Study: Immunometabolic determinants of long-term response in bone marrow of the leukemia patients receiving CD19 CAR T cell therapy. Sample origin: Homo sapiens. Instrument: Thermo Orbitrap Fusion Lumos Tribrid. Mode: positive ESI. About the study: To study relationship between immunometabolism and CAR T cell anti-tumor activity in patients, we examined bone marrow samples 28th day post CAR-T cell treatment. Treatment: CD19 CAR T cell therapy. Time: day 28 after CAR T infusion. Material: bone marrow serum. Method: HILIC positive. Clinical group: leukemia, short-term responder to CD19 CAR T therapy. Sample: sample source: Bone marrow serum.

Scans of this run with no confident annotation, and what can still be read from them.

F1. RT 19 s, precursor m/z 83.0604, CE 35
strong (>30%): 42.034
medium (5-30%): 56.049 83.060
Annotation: Ion formula C4H7N2+; adduct and structure open.
Assigned peaks: m/z 42.034 C2H4N+ loss of C2H3N; m/z 56.049 C3H6N+ loss of HCN; m/z 83.060 C4H7N2+ precursor

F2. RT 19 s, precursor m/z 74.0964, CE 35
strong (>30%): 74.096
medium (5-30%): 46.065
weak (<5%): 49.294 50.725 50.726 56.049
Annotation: Ion formula C4H12N+; adduct and structure open. Possibly formed in the source.
Assigned peaks: m/z 46.065 C2H8N+ loss of C2H4; m/z 74.096 C4H12N+ precursor

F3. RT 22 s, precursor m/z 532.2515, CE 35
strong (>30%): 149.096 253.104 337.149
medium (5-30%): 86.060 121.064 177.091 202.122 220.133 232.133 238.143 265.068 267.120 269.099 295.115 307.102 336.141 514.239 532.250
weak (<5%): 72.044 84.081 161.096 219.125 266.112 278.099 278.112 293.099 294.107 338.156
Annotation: Mass differences fit H2O to 514.239. Ranked ion formulas (unconfirmed): C26H39NNaO9+ 0.83. If right, neutral C26H39NO9, [M+Na]+. Assuming C26H39NNaO9+: peaks explained: 514.239 C26H37NNaO8+, 338.156 C15H25NNaO6+, 337.149 C14H25O9+, 336.141 C15H23NNaO6+, 307.102 C12H19O9+, 295.115 C13H20NaO6+, 293.099 C13H18NaO6+, 278.099 C12H17NNaO5+, 269.099 C11H18NaO6+, 267.120 C12H20NaO5+, 265.068 C11H14NaO6+, 253.104 C11H18NaO5+, 238.143 C13H20NO3+, 232.133 C14H18NO2+, 220.133 C13H18NO2+, 202.122 C13H16NO+, 177.091 C11H13O2+, 149.096 C10H13O+, 121.064 C8H9O+, 86.060 C4H8NO+, 72.044 C3H6NO+. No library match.

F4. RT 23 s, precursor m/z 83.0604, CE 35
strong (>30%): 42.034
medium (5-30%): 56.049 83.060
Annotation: Ion formula C4H7N2+; adduct and structure open.
Assigned peaks: m/z 42.034 C2H4N+ loss of C2H3N; m/z 56.049 C3H6N+ loss of HCN; m/z 83.060 C4H7N2+ precursor

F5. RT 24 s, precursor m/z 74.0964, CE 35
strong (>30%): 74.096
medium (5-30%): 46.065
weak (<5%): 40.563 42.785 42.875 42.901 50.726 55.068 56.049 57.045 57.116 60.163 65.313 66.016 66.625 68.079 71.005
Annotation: Ion formula C4H12N+; adduct and structure open. Possibly formed in the source.
Assigned peaks: m/z 46.065 C2H8N+ loss of C2H4; m/z 74.096 C4H12N+ precursor

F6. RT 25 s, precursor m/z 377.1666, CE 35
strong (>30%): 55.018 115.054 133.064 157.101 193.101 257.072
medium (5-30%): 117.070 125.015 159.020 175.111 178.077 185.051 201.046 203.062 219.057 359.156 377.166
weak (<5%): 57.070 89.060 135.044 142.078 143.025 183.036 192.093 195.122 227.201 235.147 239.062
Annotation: Tentative composition C24H26O2P+.

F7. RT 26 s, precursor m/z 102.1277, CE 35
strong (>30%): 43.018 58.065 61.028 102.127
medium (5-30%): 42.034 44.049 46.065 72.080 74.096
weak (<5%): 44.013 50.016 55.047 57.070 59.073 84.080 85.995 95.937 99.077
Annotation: Ion formula C6H16N+; adduct and structure open.

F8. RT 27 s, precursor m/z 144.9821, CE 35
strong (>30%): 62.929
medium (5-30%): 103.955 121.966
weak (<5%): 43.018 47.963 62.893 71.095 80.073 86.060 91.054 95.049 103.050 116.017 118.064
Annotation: Likely inorganic or metal-containing ion.

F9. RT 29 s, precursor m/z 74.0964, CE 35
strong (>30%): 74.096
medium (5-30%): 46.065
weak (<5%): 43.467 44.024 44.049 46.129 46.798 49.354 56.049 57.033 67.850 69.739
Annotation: Ion formula C4H12N+; adduct and structure open. Possibly formed in the source.
Assigned peaks: m/z 44.049 C2H6N+ loss of C2H6; m/z 46.065 C2H8N+ loss of C2H4; m/z 74.096 C4H12N+ precursor

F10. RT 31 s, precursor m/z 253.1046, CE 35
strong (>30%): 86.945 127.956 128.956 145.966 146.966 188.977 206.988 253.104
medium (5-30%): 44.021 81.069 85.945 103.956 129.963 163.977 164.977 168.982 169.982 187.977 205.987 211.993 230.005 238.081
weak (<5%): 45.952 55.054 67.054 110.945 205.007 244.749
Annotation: Tentative composition C11H18NaO5+. This spectrum alone may not be enough to confirm it. Much of the strong signal is not assigned to this ion. The spectrum may be mixed.

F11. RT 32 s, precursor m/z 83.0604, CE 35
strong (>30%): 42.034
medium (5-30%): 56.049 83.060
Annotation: Ion formula C4H7N2+; adduct and structure open.
Assigned peaks: m/z 42.034 C2H4N+ loss of C2H3N; m/z 56.049 C3H6N+ loss of HCN; m/z 83.060 C4H7N2+ precursor

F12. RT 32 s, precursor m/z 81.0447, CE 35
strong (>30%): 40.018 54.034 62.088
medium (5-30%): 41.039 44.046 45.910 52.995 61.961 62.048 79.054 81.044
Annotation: Ion formula C4H5N2+; adduct and structure open. This scan alone may not settle the call.
Assigned peaks: m/z 40.018 C2H2N+ loss of C2H3N; m/z 41.039 C3H5+ loss of CN2; m/z 54.034 C3H4N+ loss of HCN; m/z 81.044 C4H5N2+ precursor

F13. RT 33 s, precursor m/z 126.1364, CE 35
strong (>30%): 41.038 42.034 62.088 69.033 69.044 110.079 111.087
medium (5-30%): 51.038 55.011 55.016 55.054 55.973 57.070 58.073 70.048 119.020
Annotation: Mass differences fit C5H8 to 58.073. No formula scored well. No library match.

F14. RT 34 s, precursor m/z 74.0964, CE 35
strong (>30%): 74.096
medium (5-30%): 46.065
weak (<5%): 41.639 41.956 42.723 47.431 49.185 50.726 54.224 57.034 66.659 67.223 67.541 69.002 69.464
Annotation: Ion formula C4H12N+; adduct and structure open. Possibly formed in the source.
Assigned peaks: m/z 46.065 C2H8N+ loss of C2H4; m/z 74.096 C4H12N+ precursor

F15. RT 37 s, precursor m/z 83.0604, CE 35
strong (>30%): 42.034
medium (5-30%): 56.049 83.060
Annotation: Ion formula C4H7N2+; adduct and structure open.
Assigned peaks: m/z 42.034 C2H4N+ loss of C2H3N; m/z 56.049 C3H6N+ loss of HCN; m/z 83.060 C4H7N2+ precursor

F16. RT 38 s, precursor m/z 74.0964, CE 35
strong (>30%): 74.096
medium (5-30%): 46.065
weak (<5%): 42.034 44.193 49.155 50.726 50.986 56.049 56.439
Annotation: Ion formula C4H12N+; adduct and structure open. Possibly formed in the source.
Assigned peaks: m/z 46.065 C2H8N+ loss of C2H4; m/z 74.096 C4H12N+ precursor

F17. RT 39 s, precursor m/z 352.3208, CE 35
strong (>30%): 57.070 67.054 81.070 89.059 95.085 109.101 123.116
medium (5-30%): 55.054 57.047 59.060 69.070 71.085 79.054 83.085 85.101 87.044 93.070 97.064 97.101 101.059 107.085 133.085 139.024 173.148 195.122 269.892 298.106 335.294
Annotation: Ion C22H42NO2+, likely [M+NH4]+ of C22H38O2; structure open.
Assigned peaks: m/z 55.054 C4H7+; m/z 57.070 C4H9+; m/z 67.054 C5H7+; m/z 69.070 C5H9+; m/z 71.085 C5H11+; m/z 79.054 C6H7+; m/z 81.070 C6H9+; m/z 83.085 C6H11+; m/z 85.101 C6H13+; m/z 87.044 C4H7O2+; m/z 93.070 C7H9+; m/z 95.085 C7H11+; m/z 97.064 C6H9O+; m/z 97.101 C7H13+; m/z 101.059 C5H9O2+; m/z 107.085 C8H11+; m/z 109.101 C8H13+; m/z 123.116 C9H15+; m/z 335.294 C22H39O2+ loss of NH3

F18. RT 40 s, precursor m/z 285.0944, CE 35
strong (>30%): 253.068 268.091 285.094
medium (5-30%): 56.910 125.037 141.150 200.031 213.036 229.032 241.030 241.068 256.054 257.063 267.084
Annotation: Mass differences fit H2O to 267.084, C2H4 to 257.063, CH4O to 253.068, C4H8 to 229.032. Ranked ion formulas (unconfirmed): C11H18NaO7+ 0.50; C17H17O2S+ 0.30. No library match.

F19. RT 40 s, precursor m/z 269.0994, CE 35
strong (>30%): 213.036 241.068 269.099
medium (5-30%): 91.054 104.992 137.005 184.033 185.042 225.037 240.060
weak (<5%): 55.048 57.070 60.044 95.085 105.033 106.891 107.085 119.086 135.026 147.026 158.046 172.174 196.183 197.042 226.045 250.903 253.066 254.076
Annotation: Likely 2,4-Diethyl-thioxanthen-9-one, CCc1cc(CC)c2sc3ccccc3c(=O)c2c1 or a close isomer (C17H16OS, [M+H]+).
Candidates for C17H16OS [M+H]+, with the chance of each: 2,4-Diethyl-thioxanthen-9-one, CCc1cc(CC)c2sc3ccccc3c(=O)c2c1, p=44%; something else, p=56%
Assigned peaks: m/z 57.070 C4H9+; m/z 91.054 C7H7+ loss of C10H10OS; m/z 95.085 C7H11+ loss of C10H6OS; m/z 105.033 C7H5O+ loss of C10H12S; m/z 107.085 C8H11+ loss of C9H6OS; m/z 119.086 C9H11+ loss of C8H6OS; m/z 135.026 C8H7S+ loss of C9H10O; m/z 137.005 C7H5OS+ loss of C10H12; m/z 147.026 C9H7S+ loss of C8H10O; m/z 184.033 C12H8S+•; m/z 185.042 C12H9S+ loss of C5H8O; m/z 197.042 C13H9S+ loss of C4H8O; m/z 213.036 C13H9OS+ loss of C4H8; m/z 225.037 C14H9OS+ loss of C3H8; m/z 240.060 C15H12OS+•; m/z 241.068 C15H13OS+ loss of C2H4; m/z 269.099 C17H17OS+ precursor
